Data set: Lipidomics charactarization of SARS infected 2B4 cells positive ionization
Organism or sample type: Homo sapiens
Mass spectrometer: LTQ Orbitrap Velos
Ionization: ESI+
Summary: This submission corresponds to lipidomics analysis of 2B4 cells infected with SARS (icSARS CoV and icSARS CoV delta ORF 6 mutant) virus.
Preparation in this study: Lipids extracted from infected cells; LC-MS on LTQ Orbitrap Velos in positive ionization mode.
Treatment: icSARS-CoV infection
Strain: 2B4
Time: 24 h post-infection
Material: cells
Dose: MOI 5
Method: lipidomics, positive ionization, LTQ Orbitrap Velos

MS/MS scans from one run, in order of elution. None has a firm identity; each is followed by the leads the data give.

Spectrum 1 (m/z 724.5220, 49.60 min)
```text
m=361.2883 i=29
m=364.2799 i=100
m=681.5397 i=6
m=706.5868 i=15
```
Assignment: Ion formula probably C41H75NO7P+. This scan alone may not settle the call.

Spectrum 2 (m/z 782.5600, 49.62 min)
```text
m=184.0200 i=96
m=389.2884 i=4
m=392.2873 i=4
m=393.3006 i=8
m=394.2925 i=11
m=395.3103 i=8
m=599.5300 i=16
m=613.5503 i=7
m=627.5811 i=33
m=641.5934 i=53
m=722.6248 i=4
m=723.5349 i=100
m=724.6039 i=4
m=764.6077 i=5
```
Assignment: Ion formula probably C42H82NNaO8P+. This scan alone may not settle the call. Estimated probability 0.70.
Assigned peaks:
- 184.0200: C5H7NNaO5+
- 394.2925: C23H40NO4+
- 395.3103: C22H44NaO4+
- 599.5300: C38H72NaO3+
- 627.5811: C39H80O3P+
- 641.5934: C40H82O3P+

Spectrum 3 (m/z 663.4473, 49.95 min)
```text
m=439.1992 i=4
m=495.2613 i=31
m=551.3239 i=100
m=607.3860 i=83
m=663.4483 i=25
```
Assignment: Tentatively Tris(2,4-di-tert-butylphenyl)phosphate, CC(C)(C)c1ccc(OP(=O)(Oc2ccc(C(C)(C)C)cc2C(C)(C)C)Oc2ccc(C(C)(C)C)cc2C(C)(C)C)c(C(C)(C)C)c1 (C42H63O4P, [M+H]+). Class: Organic phosphoric acids and derivatives. Estimated probability 0.50.
Possible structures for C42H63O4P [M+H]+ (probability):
- Tris(2,4-di-tert-butylphenyl)phosphate, CC(C)(C)c1ccc(OP(=O)(Oc2ccc(C(C)(C)C)cc2C(C)(C)C)Oc2ccc(C(C)(C)C)cc2C(C)(C)C)c(C(C)(C)C)c1: 50%
- none of these: 50%
Assigned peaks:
- 495.2613: C30H40O4P+
- 551.3239: C34H48O4P+
- 607.3860: C38H56O4P+ (C4H8 lost)
- 663.4483: C42H64O4P+ (precursor)

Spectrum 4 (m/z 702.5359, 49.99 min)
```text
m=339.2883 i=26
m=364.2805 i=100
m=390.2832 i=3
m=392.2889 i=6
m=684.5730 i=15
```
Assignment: Ion formula probably C39H77NO7P+. Class: Glycerophospholipids. Estimated probability 0.82.
Assigned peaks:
- 339.2883: C24H37N+•
- 364.2805: C22H38NO3+
- 392.2889: C20H43NO4P+

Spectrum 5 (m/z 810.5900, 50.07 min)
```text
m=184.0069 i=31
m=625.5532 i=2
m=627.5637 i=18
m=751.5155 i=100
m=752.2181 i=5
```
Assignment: A weak lead: PC 36:1, C44H86NO8P, [M+Na]+. Estimated probability 0.55.
Assigned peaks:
- 751.5155: C41H77NaO8P+ (C3H9N lost)

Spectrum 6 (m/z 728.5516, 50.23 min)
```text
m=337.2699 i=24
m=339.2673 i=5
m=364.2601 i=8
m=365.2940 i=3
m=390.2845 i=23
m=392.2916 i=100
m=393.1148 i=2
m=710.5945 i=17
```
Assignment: Ion formula probably C41H79NO7P+. This scan alone may not settle the call. Estimated probability 0.67.
Assigned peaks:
- 337.2699: C21H37O3+
- 364.2601: C25H34NO+
- 392.2916: C27H38NO+

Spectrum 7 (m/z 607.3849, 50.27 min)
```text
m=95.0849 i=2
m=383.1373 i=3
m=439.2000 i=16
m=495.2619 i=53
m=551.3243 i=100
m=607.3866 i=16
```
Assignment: C38H56O4P+; most likely C38H55O4P as [M+H]+. No structure assigned. Estimated probability 0.84.
Possible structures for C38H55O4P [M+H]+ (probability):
- CC(C)(C)c1ccc(OP(=O)(Oc2ccc(C(C)(C)C)cc2C(C)(C)C)Oc2ccc(C(C)(C)C)cc2C(C)(C)C)cc1 (in silico): 16%
- (2-tert-butylphenyl) bis(2,4-ditert-butylphenyl) phosphate, CC(C)(C)c1ccc(OP(=O)(Oc2ccccc2C(C)(C)C)Oc2ccc(C(C)(C)C)cc2C(C)(C)C)c(C(C)(C)C)c1: 4%
- none of these: 80%
Assigned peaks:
- 439.2000: C26H32O4P+
- 495.2619: C30H40O4P+
- 551.3243: C34H48O4P+ (C4H8 lost)
- 607.3866: C38H56O4P+ (precursor)

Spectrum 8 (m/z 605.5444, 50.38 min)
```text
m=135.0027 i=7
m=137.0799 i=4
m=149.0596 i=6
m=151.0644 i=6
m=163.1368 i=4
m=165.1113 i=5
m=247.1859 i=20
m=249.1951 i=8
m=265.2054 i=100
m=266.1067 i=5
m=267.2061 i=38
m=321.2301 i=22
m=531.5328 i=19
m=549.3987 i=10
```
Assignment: The ion is C39H73O4+. This scan alone may not settle the call.

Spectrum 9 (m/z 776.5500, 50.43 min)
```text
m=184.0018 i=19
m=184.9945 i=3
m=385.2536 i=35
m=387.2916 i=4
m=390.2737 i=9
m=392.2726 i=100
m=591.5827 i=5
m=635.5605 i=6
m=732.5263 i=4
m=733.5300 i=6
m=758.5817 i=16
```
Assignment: Ion formula probably C45H79NO7P+. This scan alone may not settle the call.

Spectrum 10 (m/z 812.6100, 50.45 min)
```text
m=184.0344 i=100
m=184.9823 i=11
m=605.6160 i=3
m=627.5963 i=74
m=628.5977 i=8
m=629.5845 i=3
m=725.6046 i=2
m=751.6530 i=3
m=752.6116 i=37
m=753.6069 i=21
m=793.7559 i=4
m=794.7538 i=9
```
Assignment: Ion formula probably C46H87NO8P+. This scan alone may not settle the call. Estimated probability 0.77.
Assigned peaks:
- 184.0344: C8H8O5+•
- 184.9823: C3H6O7P+
- 753.6069: C45H86O6P+ (CHNO2 lost)

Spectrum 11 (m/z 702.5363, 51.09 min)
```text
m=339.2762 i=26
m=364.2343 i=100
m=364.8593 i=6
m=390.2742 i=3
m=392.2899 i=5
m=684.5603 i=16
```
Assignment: Ion formula probably C39H77NO7P+. This scan alone may not settle the call. Estimated probability 0.79.
Assigned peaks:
- 392.2899: C20H43NO4P+

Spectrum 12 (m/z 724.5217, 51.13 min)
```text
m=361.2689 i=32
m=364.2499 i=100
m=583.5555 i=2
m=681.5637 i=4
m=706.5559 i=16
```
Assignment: Likely the lipid PE O-34:2 (C39H76NO7P, [M+Na]+). This ion alone may not settle the call. Estimated probability 0.83.
Assigned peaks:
- 361.2689: C21H38NaO3+

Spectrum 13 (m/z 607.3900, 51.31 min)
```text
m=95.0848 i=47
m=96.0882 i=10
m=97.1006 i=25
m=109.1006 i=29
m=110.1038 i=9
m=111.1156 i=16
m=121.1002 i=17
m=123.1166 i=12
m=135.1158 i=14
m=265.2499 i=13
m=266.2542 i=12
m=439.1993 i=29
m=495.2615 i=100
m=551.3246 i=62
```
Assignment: C38H56O4P+; most likely C38H55O4P as [M+H]+. No structure assigned. Estimated probability 0.80.
Possible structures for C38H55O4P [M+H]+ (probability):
- CC(C)(C)c1ccc(OP(=O)(Oc2ccc(C(C)(C)C)cc2C(C)(C)C)Oc2ccc(C(C)(C)C)cc2C(C)(C)C)cc1 (in silico): 15%
- (2-tert-butylphenyl) bis(2,4-ditert-butylphenyl) phosphate, CC(C)(C)c1ccc(OP(=O)(Oc2ccccc2C(C)(C)C)Oc2ccc(C(C)(C)C)cc2C(C)(C)C)c(C(C)(C)C)c1: 6%
- none of these: 79%
Assigned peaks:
- 95.0848: C7H11+
- 97.1006: C7H13+
- 109.1006: C8H13+
- 111.1156: C8H15+
- 121.1002: C9H13+
- 123.1166: C9H15+
- 135.1158: C10H15+
- 265.2499: C18H33O+
- 439.1993: C26H32O4P+
- 495.2615: C30H40O4P+
- 551.3246: C34H48O4P+ (C4H8 lost)

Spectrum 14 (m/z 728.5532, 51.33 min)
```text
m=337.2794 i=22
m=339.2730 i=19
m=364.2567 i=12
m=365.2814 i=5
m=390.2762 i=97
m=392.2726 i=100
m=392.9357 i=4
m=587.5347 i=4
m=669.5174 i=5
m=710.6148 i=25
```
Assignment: Ion formula probably C41H79NO7P+.

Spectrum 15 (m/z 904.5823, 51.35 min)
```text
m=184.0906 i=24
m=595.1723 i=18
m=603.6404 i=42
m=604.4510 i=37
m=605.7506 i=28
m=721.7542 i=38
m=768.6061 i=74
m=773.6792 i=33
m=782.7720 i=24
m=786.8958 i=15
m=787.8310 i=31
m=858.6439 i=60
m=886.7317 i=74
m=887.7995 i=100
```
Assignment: Ion formula probably C47H87NO13P+. Some main peaks are unassigned, so the spectrum may be mixed.

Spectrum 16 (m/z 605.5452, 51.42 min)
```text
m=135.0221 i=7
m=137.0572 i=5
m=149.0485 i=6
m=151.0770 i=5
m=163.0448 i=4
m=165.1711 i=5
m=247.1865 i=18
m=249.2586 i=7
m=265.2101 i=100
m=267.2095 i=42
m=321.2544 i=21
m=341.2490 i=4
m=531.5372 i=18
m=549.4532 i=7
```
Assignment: The ion is C39H73O4+. This scan alone may not settle the call.

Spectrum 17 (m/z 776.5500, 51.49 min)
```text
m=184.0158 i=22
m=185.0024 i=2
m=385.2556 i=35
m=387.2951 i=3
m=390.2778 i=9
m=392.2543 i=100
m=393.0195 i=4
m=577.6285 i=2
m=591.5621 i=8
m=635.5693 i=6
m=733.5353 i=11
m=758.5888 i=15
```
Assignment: Ion formula probably C45H79NO7P+. This scan alone may not settle the call. Estimated probability 0.75.
Assigned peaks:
- 390.2778: C27H36NO+
- 635.5693: C44H75O2+
- 733.5353: C43H76NO6P+•

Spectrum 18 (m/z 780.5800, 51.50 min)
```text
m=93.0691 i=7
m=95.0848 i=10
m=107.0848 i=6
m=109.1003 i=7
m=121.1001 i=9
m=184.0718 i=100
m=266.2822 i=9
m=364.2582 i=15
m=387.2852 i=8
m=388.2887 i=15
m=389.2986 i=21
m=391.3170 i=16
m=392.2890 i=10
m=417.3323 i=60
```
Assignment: Small ions: 121.1001 C9H13+, 109.1003 C8H13+, 107.0848 C8H11+, 95.0848 C7H11+, 93.0691 C7H9+. No confident formula. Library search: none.

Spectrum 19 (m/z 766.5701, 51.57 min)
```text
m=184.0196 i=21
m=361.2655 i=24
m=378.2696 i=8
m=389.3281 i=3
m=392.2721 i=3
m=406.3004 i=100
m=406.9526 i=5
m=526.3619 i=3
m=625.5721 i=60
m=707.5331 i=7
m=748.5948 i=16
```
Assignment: Ion formula probably C44H81NO7P+. This scan alone may not settle the call.

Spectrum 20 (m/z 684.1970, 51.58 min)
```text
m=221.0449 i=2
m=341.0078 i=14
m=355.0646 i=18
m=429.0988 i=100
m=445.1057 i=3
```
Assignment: Likely siloxane background ion. This scan alone may not settle the call. Estimated probability 0.93.

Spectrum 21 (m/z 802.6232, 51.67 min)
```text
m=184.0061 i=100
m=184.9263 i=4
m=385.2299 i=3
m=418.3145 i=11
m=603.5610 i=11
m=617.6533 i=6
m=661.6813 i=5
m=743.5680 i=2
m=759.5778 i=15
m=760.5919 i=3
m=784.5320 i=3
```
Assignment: Ion formula probably C45H89NO8P+. This scan alone may not settle the call. Estimated probability 0.63.
Assigned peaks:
- 617.6533: C43H85O+

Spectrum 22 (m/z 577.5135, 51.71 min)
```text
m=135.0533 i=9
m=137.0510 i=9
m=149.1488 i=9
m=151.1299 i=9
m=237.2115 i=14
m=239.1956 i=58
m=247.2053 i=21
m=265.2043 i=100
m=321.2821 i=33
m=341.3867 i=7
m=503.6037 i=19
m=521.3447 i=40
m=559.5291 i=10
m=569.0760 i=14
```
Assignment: The ion is C37H69O4+. This scan alone may not settle the call.

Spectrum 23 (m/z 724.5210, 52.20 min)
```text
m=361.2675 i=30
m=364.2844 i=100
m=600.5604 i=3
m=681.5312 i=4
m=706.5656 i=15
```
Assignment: The ion is C41H75NO7P+. Class: Glycerophospholipids. This scan alone may not settle the call. Estimated probability 0.98.

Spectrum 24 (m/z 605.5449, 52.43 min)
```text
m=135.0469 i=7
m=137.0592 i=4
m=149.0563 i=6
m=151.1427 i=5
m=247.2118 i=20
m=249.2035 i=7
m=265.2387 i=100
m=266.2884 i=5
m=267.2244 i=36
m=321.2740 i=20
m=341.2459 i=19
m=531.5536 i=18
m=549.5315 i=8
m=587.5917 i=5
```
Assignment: The ion is C39H73O4+. This scan alone may not settle the call.

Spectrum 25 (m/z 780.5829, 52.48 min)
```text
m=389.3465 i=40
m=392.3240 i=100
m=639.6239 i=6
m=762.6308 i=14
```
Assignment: A weak lead: PE O-40:5, C45H82NO7P, [M+H]+. Estimated probability 0.56.
Assigned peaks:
- 392.3240: C21H47NO3P+

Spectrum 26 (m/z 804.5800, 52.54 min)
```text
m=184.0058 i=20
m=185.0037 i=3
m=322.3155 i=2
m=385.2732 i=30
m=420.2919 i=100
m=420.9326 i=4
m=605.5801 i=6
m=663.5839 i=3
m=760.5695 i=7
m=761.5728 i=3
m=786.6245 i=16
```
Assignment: Ion formula probably C47H83NO7P+.

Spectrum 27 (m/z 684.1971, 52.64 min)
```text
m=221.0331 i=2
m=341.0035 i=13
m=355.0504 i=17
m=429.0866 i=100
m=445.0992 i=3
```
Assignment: Likely siloxane background ion. This scan alone may not settle the call. Estimated probability 0.93.

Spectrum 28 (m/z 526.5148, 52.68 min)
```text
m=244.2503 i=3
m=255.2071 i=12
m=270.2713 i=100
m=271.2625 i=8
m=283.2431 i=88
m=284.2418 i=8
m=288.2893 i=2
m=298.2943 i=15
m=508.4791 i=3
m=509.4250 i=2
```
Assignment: The ion is C33H68NO3+. This scan alone may not settle the call.

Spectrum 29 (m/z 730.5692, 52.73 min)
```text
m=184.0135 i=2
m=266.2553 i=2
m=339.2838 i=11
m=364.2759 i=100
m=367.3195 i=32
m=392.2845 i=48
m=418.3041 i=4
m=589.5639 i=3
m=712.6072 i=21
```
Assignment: The ion is C41H81NO7P+. This scan alone may not settle the call.
